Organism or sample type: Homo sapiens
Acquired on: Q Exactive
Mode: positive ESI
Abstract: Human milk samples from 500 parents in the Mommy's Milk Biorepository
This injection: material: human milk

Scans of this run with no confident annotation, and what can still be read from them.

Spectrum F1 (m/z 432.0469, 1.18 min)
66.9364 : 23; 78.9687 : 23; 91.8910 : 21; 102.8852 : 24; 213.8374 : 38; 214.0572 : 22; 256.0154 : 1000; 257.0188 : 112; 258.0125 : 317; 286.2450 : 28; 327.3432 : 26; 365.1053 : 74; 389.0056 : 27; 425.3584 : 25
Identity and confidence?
Best ion formula, uncertain: C15H16Cl2N5O6+.
Chance of each structure: Nc1nnc(-c2cccc(Cl)c2Cl)c(NC2OC(C(=O)O)C(O)C(O)C2O)n1 as [M+H]+: 7%; Nc1nc(N)[n+](C2OC(C(=O)O)C(O)C(O)C2O)nc1-c1cccc(Cl)c1Cl as [M]+: 4%; not listed: 89%
Assigned peaks: 256.0154 = C9H8Cl2N5+ (C6H8O6 lost)

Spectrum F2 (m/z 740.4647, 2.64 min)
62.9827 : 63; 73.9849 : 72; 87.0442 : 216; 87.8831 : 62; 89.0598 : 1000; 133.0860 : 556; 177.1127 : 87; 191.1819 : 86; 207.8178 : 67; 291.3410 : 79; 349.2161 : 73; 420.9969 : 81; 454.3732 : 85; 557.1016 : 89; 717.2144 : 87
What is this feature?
[M+NH4]+ of C32H66O17, probably HO-PEG16-OH, OCCOCCOCCOCCOCCOCCOCCOCCOCCOCCOCCOCCOCCOCCOCCOCCO.
Chance of each structure for C32H66O17 [M+NH4]+: HO-PEG16-OH, OCCOCCOCCOCCOCCOCCOCCOCCOCCOCCOCCOCCOCCOCCOCCOCCO: 80%; not listed: 20%
Assigned peaks: 87.0442 = C4H7O2+; 89.0598 = C4H9O2+ (*CCOCCO); 133.0860 = C6H13O3+ (*CCOCCOCCO); 177.1127 = C8H17O4+ (*CCOCCOCCOCCO); 349.2161 = C24H29O2+

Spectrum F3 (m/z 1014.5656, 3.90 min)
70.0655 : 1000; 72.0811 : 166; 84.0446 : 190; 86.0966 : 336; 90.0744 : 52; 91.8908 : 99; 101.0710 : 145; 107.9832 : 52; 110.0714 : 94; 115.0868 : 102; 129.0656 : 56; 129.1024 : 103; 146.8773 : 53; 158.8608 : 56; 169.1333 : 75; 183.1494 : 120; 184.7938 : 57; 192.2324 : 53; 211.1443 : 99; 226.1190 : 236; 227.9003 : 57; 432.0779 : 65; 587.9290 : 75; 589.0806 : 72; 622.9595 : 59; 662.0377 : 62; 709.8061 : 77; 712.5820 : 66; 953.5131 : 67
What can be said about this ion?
By mass alone: 169.1333 C9H17N2O+, 129.1024 C6H13N2O+, 129.0656 C5H9N2O2+, 115.0868 C5H11N2O+, 110.0714 C5H8N3+, 101.0710 C4H9N2O+, 86.0966 C5H12N+, 84.0446 C4H6NO+, 72.0811 C4H10N+, 70.0655 C4H8N+. Often a marker: 86.0966 (leucine or isoleucine immonium), 84.0446 (glutamate or glutamine fragment), 70.0655 (proline immonium); isomers are possible. No confident formula. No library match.

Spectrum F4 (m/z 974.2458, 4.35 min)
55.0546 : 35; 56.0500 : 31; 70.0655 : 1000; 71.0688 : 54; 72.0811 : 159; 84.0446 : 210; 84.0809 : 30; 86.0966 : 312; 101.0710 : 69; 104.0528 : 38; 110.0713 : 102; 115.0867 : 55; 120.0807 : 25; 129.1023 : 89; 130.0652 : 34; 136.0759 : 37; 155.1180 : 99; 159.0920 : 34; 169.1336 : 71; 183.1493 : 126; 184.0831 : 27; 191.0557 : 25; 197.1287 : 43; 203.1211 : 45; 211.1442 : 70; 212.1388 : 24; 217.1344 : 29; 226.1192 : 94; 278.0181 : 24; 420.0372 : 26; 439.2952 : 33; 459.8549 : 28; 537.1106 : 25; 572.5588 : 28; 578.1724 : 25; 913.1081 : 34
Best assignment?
By mass alone: 169.1336 C9H17N2O+, 155.1180 C8H15N2O+, 129.1023 C6H13N2O+, 115.0867 C5H11N2O+, 110.0713 C5H8N3+, 101.0710 C4H9N2O+, 86.0966 C5H12N+, 84.0446 C4H6NO+, 72.0811 C4H10N+, 70.0655 C4H8N+. Often a marker: 86.0966 (leucine or isoleucine immonium), 84.0446 (glutamate or glutamine fragment), 70.0655 (proline immonium); isomers are possible. No confident formula. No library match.

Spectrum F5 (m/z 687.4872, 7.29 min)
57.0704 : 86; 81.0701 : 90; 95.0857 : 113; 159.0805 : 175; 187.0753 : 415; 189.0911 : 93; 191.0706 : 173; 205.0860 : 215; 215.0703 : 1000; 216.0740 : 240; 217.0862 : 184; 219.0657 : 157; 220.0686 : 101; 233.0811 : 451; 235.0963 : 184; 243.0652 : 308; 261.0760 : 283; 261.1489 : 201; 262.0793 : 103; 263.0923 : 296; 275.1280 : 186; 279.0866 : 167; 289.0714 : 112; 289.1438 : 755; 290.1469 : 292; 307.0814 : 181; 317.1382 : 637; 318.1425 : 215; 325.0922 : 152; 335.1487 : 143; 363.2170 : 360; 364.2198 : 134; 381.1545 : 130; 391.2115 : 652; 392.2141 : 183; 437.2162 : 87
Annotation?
Best ion formula, uncertain: C37H68NO10+. The selected precursor is its M+1 isotope peak.
